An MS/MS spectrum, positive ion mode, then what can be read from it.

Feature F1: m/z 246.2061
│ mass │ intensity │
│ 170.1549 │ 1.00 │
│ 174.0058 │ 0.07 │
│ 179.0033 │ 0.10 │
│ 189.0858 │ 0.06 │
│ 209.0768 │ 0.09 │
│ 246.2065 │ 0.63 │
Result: C13H28NO3+; most likely C13H27NO3 as [M+H]+. No structure assigned. Estimated probability 0.85. Elutes at 4.0 min.
Peak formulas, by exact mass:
- m/z 246.2065 C13H28NO3+ precursor
- m/z 170.1549 C10H20NO+

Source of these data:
Species: Homo sapiens
Acquired on: maXis
Run details: method: reverse phase C18, positive ESI, maXis II; material: skin swab; clinical group: deceased; treatment: decomposition of donor body outdoors; extract: 80% methanol
Project: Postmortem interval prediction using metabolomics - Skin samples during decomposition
